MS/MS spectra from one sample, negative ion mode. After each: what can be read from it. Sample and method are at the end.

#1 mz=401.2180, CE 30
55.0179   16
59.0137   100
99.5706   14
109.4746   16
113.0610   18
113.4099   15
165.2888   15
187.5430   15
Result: Tentative composition C20H33O8-. (p = 0.89) The spectrum may be mixed. RT 5.2 min.
Annotated peaks: 59.0137: C2H3O2-; 113.0610: C6H9O2-

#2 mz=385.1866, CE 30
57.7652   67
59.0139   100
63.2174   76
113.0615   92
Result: Tentative composition C19H29O8-. This scan alone may not settle the call. (p = 0.81) The spectrum may be mixed. RT 5.2 min.
Annotated peaks: 59.0139: C2H3O2-; 113.0615: C6H9O2-

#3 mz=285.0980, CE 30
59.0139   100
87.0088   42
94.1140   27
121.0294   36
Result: Tentative composition C13H17O7-. This scan alone may not settle the call. (p = 0.89) The spectrum may be mixed. RT 5.2 min.
Annotated peaks: 59.0139: C2H3O2-; 87.0088: C3H3O3-; 121.0294: C7H5O2-

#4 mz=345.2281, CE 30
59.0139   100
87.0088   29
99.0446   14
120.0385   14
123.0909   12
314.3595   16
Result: Tentative composition C18H33O6-. (p = 0.89) The spectrum may be mixed. RT 5.2 min.
Annotated peaks: 59.0139: C2H3O2-; 87.0088: C3H3O3-; 99.0446: C5H7O2-

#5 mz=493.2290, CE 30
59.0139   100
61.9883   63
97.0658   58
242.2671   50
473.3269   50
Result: Composition C22H37O12-; not identified further. This ion alone may not settle the call. The spectrum may be mixed. RT 5.2 min.

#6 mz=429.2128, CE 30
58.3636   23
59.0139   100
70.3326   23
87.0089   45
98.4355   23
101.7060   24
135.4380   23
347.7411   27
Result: Tentative composition C21H33O9-. (p = 0.51) The spectrum may be mixed. RT 5.2 min.
Annotated peaks: 59.0139: C2H3O2-; 87.0089: C3H3O3-

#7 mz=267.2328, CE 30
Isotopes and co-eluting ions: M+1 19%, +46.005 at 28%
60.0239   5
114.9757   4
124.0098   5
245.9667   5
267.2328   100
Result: Composition C17H31O2-; not identified further. This scan alone may not settle the call. RT 5.2 min.

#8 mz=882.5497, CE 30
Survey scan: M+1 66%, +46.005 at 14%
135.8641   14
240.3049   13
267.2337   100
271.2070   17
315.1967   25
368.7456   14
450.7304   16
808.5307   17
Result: [M+HCOO]- of C46H80NO10P; a weak lead is CCCCCCC=CCCCCCCCCCC(=O)OCC(COP(=O)([O-])OCC[N+](C)(C)C)OC(=O)CCCC=CCC1C=CC(=O)C1C=CC(O)CCCCC or something close to it. (p = 0.52). RT 5.2 min.
Annotated peaks: 267.2337: C17H31O2-; 271.2070: C19H27O-; 315.1967: C20H27O3-

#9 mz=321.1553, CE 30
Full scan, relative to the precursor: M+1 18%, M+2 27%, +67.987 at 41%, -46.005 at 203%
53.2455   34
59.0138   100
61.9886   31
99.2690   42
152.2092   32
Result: Composition C14H25O8-; not identified further. This scan alone may not settle the call. Some main peaks are unassigned, so the spectrum may be mixed. RT 5.2 min.

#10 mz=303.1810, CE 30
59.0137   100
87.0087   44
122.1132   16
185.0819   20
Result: Tentative composition C15H27O6-. (p = 0.62) The spectrum may be mixed. RT 5.2 min.
Annotated peaks: 59.0137: C2H3O2-; 87.0087: C3H3O3-; 185.0819: C9H13O4-

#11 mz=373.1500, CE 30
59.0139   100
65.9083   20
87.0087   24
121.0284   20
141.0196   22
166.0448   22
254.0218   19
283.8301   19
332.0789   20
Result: Tentative composition C17H25O9-. This scan alone may not settle the call. (p = 0.88) The spectrum may be mixed. RT 5.2 min.
Annotated peaks: 59.0139: C2H3O2-; 87.0087: C3H3O3-; 141.0196: C6H5O4-

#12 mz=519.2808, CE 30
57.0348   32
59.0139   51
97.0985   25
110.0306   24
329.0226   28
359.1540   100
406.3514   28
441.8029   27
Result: Tentative composition C25H43O11-. This ion alone may not settle the call. The spectrum may be mixed. RT 5.2 min.

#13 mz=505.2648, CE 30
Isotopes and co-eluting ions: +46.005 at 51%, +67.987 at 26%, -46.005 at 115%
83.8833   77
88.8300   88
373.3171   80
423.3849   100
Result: Tentative composition C24H41O11-. This ion alone may not settle the call. Some main peaks are unassigned, so the spectrum may be mixed. RT 5.2 min.

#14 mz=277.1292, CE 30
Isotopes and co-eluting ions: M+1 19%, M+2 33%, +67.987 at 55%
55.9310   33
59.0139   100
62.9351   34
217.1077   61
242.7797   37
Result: Tentative composition C12H21O7-. (p = 0.86). RT 5.2 min.
Annotated peaks: 59.0139: C2H3O2-; 217.1077: C10H17O5-

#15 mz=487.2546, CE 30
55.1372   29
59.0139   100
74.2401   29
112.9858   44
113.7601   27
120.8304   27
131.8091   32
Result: Tentative composition C24H39O10-. This ion alone may not settle the call. Some main peaks are unassigned, so the spectrum may be mixed. The spectrum may be mixed. RT 5.2 min.

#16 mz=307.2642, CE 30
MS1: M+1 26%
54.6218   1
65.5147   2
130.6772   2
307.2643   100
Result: Tentative composition C20H35O2-. This ion alone may not settle the call. RT 5.2 min.

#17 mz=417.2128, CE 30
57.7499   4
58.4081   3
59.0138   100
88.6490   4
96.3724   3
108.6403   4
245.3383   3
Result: Tentative composition C20H33O9-. This scan alone may not settle the call. (p = 0.89) The spectrum may be mixed. RT 5.2 min.
Annotated peaks: 59.0138: C2H3O2-

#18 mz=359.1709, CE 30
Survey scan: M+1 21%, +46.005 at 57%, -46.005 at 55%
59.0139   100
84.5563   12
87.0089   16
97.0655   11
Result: Composition C17H27O8-; not identified further. (p = 0.97). RT 5.2 min.
Annotated peaks: 59.0139: C2H3O2-; 87.0089: C3H3O3-; 97.0655: C6H9O-

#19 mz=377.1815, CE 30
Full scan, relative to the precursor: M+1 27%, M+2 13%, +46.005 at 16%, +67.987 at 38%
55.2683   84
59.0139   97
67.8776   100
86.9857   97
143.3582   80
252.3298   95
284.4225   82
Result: Composition C17H29O9-; not identified further. This scan alone may not settle the call. Some main peaks are unassigned, so the spectrum may be mixed. RT 5.2 min.

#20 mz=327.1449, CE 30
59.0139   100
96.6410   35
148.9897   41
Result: Tentative composition C16H23O7-. This scan alone may not settle the call. (p = 0.72) The spectrum may be mixed. RT 5.2 min.
Annotated peaks: 59.0139: C2H3O2-

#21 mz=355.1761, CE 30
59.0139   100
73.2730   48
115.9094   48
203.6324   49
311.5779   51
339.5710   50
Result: Tentative composition C18H27O7-. This scan alone may not settle the call. Some main peaks are unassigned, so the spectrum may be mixed. The spectrum may be mixed. RT 5.2 min.

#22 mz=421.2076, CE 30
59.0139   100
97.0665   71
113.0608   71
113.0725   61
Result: Tentative composition C19H33O10-. (p = 0.54) The spectrum may be mixed. RT 5.2 min.
Annotated peaks: 59.0139: C2H3O2-; 97.0665: C6H9O-; 113.0608: C6H9O2-

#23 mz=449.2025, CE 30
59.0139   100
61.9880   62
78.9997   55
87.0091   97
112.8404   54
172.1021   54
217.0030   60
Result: Tentative composition C20H33O11-. Some main peaks are unassigned, so the spectrum may be mixed. The spectrum may be mixed. RT 5.2 min.

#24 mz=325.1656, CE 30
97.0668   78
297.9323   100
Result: Tentative composition C17H25O6-. This ion alone may not settle the call. The spectrum may be mixed. RT 5.2 min.

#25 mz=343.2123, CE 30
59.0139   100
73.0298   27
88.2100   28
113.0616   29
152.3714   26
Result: Composition C18H31O6-; not identified further. (p = 0.98) The spectrum may be mixed. RT 5.2 min.
Annotated peaks: 59.0139: C2H3O2-; 73.0298: C3H5O2-; 113.0616: C6H9O2-

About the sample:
Sample origin: Caenorhabditis elegans
Acquired on: Thermo Orbitrap ID-X Tribrid
Sample: method: negative mode lipidomics, C18; genotype: osm-8(dr170) mutant; material: whole worms (day 1 adults); medium: NGM plates with OP50, 51 mM NaCl; time: day 1 adult; sample source: C.Elegans tissue
Study: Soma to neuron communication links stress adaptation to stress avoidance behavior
